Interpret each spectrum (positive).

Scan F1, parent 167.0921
56.050 (10, C3H6N+), 59.061 (7, C2H7N2+), 68.050 (8, C4H6N+ (C3H5N3O lost)), 82.066 (7, C5H8N+ (C2H3N3O lost)), 83.061 (7, C4H7N2+ (C3H4N2O lost)), 109.076 (18, C6H9N2+ (CH2N2O lost)), 110.084 (7), 112.087 (6, C5H10N3+ (C2HNO lost)), 124.087 (12, C6H10N3+ (HNCO lost)), 125.082 (100, C5H9N4+ (C2H2O lost)), 125.090 (19), 126.103 (6), 150.102 (18), 167.093 (18, C7H11N4O+ (precursor))
Annotation: Ion C7H11N4O+, likely [M+H]+ of C7H10N4O; structure open. Class: Organonitrogen compounds. Eluted at 1304 s.
Possible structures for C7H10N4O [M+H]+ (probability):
CC(=O)Nc1nc(C)nc(C)n1 (in silico) (0.09)
CC(=O)Nc1nnc(C)c(C)n1 (in silico) (0.05)
N-(4-amino-2-methylpyrimidin-5-yl)acetamide, CC(=O)Nc1cnc(C)nc1N (0.04)
none of these (0.82)

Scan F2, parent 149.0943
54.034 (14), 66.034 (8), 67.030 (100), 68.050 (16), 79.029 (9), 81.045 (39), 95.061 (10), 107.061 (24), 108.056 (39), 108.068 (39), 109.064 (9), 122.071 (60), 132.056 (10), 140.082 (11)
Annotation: Fragments with one fitting formula: 122.071 C6H8N3+, 108.056 C5H6N3+, 107.061 C6H7N2+, 95.061 C5H7N2+, 81.045 C4H5N2+, 79.029 C4H3N2+. Eluted at 1302 s.

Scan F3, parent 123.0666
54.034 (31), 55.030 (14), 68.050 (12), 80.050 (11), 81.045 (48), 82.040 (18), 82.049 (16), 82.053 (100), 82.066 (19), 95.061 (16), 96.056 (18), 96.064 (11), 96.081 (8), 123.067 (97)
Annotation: Candidate ion formulas, none certain: C5H7N4+ (score 0.58, explains 65%). If right, neutral C5H6N4, [M+H]+. Assuming C5H7N4+: peaks explained: 96.056 C4H6N3+, 82.040 C3H4N3+, 81.045 C4H5N2+, 68.050 C4H6N+, 55.030 C2H3N2+, 54.034 C3H4N+. Neutral losses: HCN to 96.056. Eluted at 1304 s.

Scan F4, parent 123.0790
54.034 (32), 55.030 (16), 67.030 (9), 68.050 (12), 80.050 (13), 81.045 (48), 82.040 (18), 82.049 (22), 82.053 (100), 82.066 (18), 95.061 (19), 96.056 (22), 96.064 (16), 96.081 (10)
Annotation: Fragments with one fitting formula: 96.056 C4H6N3+, 95.061 C5H7N2+, 82.066 C5H8N+, 81.045 C4H5N2+, 80.050 C5H6N+, 68.050 C4H6N+, 67.030 C3H3N2+, 55.030 C2H3N2+, 54.034 C3H4N+. Eluted at 1300 s.

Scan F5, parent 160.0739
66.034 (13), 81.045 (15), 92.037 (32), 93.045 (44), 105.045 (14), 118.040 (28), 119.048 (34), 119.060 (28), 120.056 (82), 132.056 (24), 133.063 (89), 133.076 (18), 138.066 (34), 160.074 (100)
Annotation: Neutral losses: HCN to 133.063. Fragments with one fitting formula: 132.056 C7H6N3+, 120.056 C6H6N3+, 119.060 C7H7N2+, 118.040 C6H4N3+, 105.045 C6H5N2+, 93.045 C5H5N2+, 81.045 C4H5N2+, 66.034 C4H4N+. Eluted at 1314 s.

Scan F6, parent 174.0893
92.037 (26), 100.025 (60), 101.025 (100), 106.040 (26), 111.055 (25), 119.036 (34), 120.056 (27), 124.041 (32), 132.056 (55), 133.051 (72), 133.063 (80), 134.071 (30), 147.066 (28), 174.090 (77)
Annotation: Fragments with one fitting formula: 134.071 C7H8N3+, 132.056 C7H6N3+, 120.056 C6H6N3+, 111.055 C5H7N2O+, 106.040 C5H4N3+. Eluted at 1316 s.

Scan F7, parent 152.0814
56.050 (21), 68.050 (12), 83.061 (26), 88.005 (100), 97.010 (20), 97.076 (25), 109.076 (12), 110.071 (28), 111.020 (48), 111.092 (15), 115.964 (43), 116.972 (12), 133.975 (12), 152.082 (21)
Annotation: Composition C7H10N3O+; not identified further. Another ion of the same compound would help confirm this. Eluted at 1310 s.

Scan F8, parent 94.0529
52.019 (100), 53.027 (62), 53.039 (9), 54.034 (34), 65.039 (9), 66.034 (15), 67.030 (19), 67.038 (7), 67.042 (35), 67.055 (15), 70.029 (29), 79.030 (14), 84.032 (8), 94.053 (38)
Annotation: Neutral losses: HCN to 67.042. Fragments with one fitting formula: 79.030 C4H3N2+, 67.030 C3H3N2+, 66.034 C4H4N+, 65.039 C5H5+, 54.034 C3H4N+, 53.039 C4H5+, 52.019 C3H2N+. Eluted at 1303 s.

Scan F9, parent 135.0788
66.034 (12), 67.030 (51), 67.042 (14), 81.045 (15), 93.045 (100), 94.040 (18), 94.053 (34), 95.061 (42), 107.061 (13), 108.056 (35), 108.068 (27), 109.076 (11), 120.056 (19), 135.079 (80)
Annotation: Neutral losses: HCN to 108.068. Fragments with one fitting formula: 120.056 C6H6N3+, 108.056 C5H6N3+, 107.061 C6H7N2+, 95.061 C5H7N2+, 93.045 C5H5N2+, 81.045 C4H5N2+, 67.030 C3H3N2+, 66.034 C4H4N+. Eluted at 1300 s.

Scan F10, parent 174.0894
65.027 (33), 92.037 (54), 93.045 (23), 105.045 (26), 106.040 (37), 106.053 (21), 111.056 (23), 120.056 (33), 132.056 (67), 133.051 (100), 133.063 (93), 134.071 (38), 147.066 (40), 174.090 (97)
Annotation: Fragments with one fitting formula: 134.071 C7H8N3+, 132.056 C7H6N3+, 120.056 C6H6N3+, 111.056 C5H7N2O+, 106.040 C5H4N3+, 105.045 C6H5N2+. Eluted at 1301 s.

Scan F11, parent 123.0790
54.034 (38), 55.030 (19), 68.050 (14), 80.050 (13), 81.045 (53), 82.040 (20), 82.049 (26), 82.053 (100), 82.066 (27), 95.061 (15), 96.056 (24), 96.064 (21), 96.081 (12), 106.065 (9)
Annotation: Fragments with one fitting formula: 96.056 C4H6N3+, 95.061 C5H7N2+, 82.066 C5H8N+, 81.045 C4H5N2+, 80.050 C5H6N+, 68.050 C4H6N+, 55.030 C2H3N2+, 54.034 C3H4N+. Eluted at 1311 s.

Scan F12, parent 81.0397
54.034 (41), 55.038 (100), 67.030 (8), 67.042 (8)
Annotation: No confident match or formula. Eluted at 1299 s.

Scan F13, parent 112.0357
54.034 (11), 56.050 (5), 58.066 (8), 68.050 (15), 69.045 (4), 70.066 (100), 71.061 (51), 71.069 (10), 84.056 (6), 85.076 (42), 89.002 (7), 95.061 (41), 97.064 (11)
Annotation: Unassigned. Eluted at 1305 s.

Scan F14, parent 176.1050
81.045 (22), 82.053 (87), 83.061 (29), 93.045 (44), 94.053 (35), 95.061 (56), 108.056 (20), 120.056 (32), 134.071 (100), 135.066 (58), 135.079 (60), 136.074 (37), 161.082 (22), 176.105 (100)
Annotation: Fragments with one fitting formula: 134.071 C7H8N3+, 120.056 C6H6N3+, 108.056 C5H6N3+, 83.061 C4H7N2+. Eluted at 1307 s.

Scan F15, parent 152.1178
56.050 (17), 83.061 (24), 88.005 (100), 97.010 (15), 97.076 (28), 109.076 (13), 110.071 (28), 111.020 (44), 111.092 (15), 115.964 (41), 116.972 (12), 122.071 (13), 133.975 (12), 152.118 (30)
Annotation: Ion formula probably C8H14N3+. Some main peaks are unassigned, so the spectrum may be mixed. Eluted at 1301 s.

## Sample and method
Sample origin: Arabidopsis thaliana
Acquired on: Q Exactive
Study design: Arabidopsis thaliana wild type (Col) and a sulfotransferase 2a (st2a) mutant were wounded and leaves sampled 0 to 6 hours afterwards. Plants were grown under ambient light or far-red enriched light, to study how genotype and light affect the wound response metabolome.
Treatment: wounding
Time: 1 h after wounding
Extract: methanol-water (1:1)
Genotype: wild type (Col)
Material: leaves
Setting: ambient light
Method: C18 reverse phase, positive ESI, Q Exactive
Title: Athaliana WT mutant 0-6h positive mode
MassIVE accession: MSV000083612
